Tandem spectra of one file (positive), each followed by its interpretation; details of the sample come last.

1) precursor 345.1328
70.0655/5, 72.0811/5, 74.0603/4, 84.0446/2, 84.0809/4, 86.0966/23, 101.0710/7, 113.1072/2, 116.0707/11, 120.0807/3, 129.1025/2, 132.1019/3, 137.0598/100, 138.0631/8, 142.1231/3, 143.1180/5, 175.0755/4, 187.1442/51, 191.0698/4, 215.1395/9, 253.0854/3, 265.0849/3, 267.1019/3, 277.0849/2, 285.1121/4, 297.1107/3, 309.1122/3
By mass alone: 116.0707 C5H10NO2+, 101.0710 C4H9N2O+, 86.0966 C5H12N+, 72.0811 C4H10N+, 70.0655 C4H8N+. Possible markers: 86.0966 (leucine or isoleucine immonium). Observed at 2.1 min.

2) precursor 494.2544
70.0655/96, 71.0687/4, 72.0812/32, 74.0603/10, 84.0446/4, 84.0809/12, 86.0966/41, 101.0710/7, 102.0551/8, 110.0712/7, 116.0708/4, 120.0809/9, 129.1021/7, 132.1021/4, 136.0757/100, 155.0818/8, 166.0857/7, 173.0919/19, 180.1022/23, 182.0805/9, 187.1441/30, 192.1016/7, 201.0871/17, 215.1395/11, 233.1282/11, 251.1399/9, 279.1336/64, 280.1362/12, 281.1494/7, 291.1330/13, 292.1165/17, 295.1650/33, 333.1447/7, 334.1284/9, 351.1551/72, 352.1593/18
By mass alone: 120.0809 C8H10N+, 102.0551 C4H8NO2+, 101.0710 C4H9N2O+, 86.0966 C5H12N+, 84.0809 C5H10N+, 74.0603 C3H8NO+, 72.0812 C4H10N+, 70.0655 C4H8N+. Possible markers: 86.0966 (leucine or isoleucine immonium), 70.0655 (proline immonium). Observed at 2.1 min.

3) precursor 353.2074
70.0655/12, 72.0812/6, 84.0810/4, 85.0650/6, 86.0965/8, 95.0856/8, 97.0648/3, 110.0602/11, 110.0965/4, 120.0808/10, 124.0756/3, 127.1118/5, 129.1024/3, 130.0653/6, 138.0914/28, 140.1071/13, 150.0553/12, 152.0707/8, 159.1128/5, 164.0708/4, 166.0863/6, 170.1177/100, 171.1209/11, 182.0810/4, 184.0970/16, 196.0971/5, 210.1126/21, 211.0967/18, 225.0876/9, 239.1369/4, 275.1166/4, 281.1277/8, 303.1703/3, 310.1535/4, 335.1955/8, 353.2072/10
Ion formula probably C18H29N2O5+. (p = 0.70). Observed at 2.1 min.
Peak formulas, by exact mass: 353.2072: C18H29N2O5+ precursor; 335.1955: C18H27N2O4+ (H2O lost); 225.0876: C10H13N2O4+ (C8H16O lost); 211.0967: C11H15O4+ (C7H14N2O lost); 210.1126: C11H16NO3+ (C7H13NO2 lost); 196.0971: C10H14NO3+ (C8H15NO2 lost); 184.0970: C9H14NO3+ (C9H15NO2 lost); 170.1177: C9H16NO2+ (C9H13NO3 lost); 166.0863: C9H12NO2+ (C9H17NO3 lost); 164.0708: C9H10NO2+ (C9H19NO3 lost); 159.1128: C7H15N2O2+ (C11H14O3 lost); 152.0707: C8H10NO2+; 150.0553: C8H8NO2+; 140.1071: C8H14NO+; 138.0914: C8H12NO+; 130.0653: C9H8N+; 127.1118: C8H15O+; 120.0808: C8H10N+; 110.0965: C7H12N+; 110.0602: C6H8NO+; 95.0856: C7H11+; 86.0965: C5H12N+; 85.0650: C5H9O+; 84.0810: C5H10N+; 72.0812: C4H10N+; 70.0655: C4H8N+

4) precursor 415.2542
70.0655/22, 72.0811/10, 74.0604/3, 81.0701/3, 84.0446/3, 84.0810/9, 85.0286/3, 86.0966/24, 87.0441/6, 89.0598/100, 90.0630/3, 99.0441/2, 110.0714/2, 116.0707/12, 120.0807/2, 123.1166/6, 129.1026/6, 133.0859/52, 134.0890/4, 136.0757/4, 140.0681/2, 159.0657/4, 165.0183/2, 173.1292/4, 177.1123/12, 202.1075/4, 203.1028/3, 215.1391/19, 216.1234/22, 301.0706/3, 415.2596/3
Tentative formulas, best first: C19H35N4O6+ (95% of fragment height). By mass alone: 123.1166 C9H15+, 116.0707 C5H10NO2+, 89.0598 C4H9O2+, 87.0441 C4H7O2+, 86.0966 C5H12N+, 84.0810 C5H10N+, 72.0811 C4H10N+, 70.0655 C4H8N+. Possible markers: 89.0598 (polyethylene glycol unit), 86.0966 (leucine or isoleucine immonium), 70.0655 (proline immonium). Observed at 2.2 min.

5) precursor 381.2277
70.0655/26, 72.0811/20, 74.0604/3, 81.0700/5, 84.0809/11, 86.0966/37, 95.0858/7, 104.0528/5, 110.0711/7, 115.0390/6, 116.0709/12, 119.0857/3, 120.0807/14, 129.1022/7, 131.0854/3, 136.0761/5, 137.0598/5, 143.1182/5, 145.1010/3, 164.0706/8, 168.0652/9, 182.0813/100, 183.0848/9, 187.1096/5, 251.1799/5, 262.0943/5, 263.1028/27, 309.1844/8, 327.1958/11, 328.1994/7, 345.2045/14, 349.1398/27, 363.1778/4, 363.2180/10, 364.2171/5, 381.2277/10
Neutral losses: H2O to 363.2180, 3 H2O to 327.1958. By mass alone: 120.0807 C8H10N+, 116.0709 C5H10NO2+, 115.0390 C5H7O3+, 95.0858 C7H11+, 86.0966 C5H12N+, 84.0809 C5H10N+, 81.0700 C6H9+, 72.0811 C4H10N+, 70.0655 C4H8N+. Possible markers: 86.0966 (leucine or isoleucine immonium), 70.0655 (proline immonium). Observed at 2.1 min.

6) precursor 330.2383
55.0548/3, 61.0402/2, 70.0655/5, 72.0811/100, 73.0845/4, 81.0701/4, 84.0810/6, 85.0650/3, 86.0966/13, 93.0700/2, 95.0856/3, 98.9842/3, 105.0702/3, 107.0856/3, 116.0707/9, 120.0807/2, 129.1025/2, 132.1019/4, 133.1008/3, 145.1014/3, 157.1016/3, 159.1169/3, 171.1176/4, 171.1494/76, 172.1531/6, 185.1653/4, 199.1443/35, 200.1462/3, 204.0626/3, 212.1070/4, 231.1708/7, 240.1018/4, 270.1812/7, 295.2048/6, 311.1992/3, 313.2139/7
C16H32N3O4+; most likely C16H31N3O4 as [M+H]+. No structure assigned. (p = 0.95). Observed at 2.1 min.
Candidates for C16H31N3O4 [M+H]+, with the chance of each: Val-Val-Leu, CC(C)CC(NC(=O)C(NC(=O)C(N)C(C)C)C(C)C)C(=O)O (29%); Val-Val-Ile, CCC(C)C(NC(=O)C(NC(=O)C(N)C(C)C)C(C)C)C(=O)O (18%); not listed (53%)
Peak formulas, by exact mass: 313.2139: C16H29N2O4+ (NH3 lost); 270.1812: C13H24N3O3+ (C3H8O lost); 231.1708: C11H23N2O3+ (C5H9NO lost); 199.1443: C10H19N2O2+ (C6H13NO2 lost); 171.1494: C9H19N2O+ (C7H13NO3 lost); 171.1176: C13H15+ (C3H17N3O4 lost); 116.0707: C5H10NO2+; 86.0966: C5H12N+; 84.0810: C5H10N+; 72.0811: C4H10N+; 70.0655: C4H8N+

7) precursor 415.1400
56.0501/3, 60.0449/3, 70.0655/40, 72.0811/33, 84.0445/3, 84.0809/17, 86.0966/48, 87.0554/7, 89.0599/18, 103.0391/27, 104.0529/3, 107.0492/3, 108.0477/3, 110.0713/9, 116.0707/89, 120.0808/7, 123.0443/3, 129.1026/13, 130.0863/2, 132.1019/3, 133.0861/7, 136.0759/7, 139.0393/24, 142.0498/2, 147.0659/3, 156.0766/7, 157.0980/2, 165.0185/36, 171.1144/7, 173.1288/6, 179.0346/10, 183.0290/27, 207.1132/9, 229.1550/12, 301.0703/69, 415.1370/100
Tentative formulas, best first: C23H19N4O4+ (96% of fragment height). By mass alone: 120.0808 C8H10N+, 116.0707 C5H10NO2+, 103.0391 C4H7O3+, 89.0599 C4H9O2+, 87.0554 C3H7N2O+, 86.0966 C5H12N+, 84.0809 C5H10N+, 72.0811 C4H10N+, 70.0655 C4H8N+. Possible markers: 89.0599 (polyethylene glycol unit), 86.0966 (leucine or isoleucine immonium), 84.0809 (lysine or pipecolate immonium). Observed at 2.1 min.

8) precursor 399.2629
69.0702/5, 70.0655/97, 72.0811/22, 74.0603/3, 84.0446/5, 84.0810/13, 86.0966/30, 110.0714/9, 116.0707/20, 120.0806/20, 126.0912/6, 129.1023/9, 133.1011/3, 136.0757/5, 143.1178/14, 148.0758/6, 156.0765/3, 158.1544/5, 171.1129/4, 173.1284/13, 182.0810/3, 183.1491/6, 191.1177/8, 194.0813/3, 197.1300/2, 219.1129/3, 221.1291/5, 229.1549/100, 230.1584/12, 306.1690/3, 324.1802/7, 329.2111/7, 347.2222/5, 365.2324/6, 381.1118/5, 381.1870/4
[M+H]+ of C19H34N4O5; a weak lead is CCC(C)C(NC(=O)C1CCCN1C(=O)C(NC(=O)C(C)N)C(C)C)C(=O)O or something close to it. (p = 0.52). Observed at 2.1 min.
Candidates for C19H34N4O5 [M+H]+, with the chance of each: CCC(C)C(NC(=O)C1CCCN1C(=O)C(NC(=O)C(C)N)C(C)C)C(=O)O (12%); CCC(C)C(NC(=O)C1CCCN1C(=O)C(C)NC(=O)C(N)C(C)C)C(=O)O (in silico) (4%); not listed (84%)
Peak formulas, by exact mass: 324.1802: C17H26NO5+ (C2H9N3 lost); 229.1549: C11H21N2O3+ (C8H14N2O2 lost); 221.1291: C12H17N2O2+ (C7H18N2O3 lost); 191.1177: C11H15N2O+; 183.1491: C10H19N2O+; 173.1284: C8H17N2O2+; 171.1129: C8H15N2O2+; 158.1544: C9H20NO+; 148.0758: C9H10NO+; 143.1178: C7H15N2O+; 136.0757: C8H10NO+; 129.1023: C6H13N2O+; 126.0912: C7H12NO+; 120.0806: C8H10N+; 116.0707: C5H10NO2+; 110.0714: C5H8N3+; 86.0966: C5H12N+; 84.0810: C5H10N+; 84.0446: C4H6NO+; 72.0811: C4H10N+; 70.0655: C4H8N+; 69.0702: C5H9+

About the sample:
Source: Rattus norvegicus
Acquired on: Q Exactive
Preparation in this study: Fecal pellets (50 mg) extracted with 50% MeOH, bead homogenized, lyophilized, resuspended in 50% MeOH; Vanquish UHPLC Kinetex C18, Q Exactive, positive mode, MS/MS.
Sample metadata: material: feces
Title: ONR RatStudy
